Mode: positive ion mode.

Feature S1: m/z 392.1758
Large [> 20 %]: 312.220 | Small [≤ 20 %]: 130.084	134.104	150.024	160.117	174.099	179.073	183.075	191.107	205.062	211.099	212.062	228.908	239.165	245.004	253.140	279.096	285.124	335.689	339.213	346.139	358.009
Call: Losses from the precursor: SO3 to 312.220. Retention 135 s.

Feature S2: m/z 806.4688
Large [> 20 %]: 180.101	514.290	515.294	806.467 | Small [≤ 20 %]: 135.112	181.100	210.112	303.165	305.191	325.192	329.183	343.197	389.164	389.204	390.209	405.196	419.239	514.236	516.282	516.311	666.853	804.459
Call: Best ion formula, uncertain: C43H68NO13+. Another ion of the same compound would help confirm this. Retention 279 s.

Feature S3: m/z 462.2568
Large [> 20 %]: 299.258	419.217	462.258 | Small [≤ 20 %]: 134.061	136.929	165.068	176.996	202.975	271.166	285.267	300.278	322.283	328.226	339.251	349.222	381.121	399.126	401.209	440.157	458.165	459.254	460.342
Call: No confident match or formula. Retention 331 s.

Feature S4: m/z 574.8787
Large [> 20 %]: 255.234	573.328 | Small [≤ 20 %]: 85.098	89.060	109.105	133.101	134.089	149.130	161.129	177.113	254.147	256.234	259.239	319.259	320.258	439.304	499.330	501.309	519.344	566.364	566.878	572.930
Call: Small ions: 133.101 C10H13+, 89.060 C4H9O2+. Retention 404 s.

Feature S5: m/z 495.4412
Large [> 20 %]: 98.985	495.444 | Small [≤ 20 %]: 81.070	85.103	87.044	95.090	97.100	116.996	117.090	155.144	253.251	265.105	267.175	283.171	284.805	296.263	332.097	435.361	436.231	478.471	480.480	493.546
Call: Best ion formula, uncertain: C31H59O4+. Retention 548 s.

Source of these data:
Organism or sample type: Homo sapiens
Mass spectrometer: maXis
Study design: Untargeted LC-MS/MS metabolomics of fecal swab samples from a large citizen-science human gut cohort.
Material: feces
Extract: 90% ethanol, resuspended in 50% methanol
Clinical group: healthy
Data set: AmericanGut3K dataset
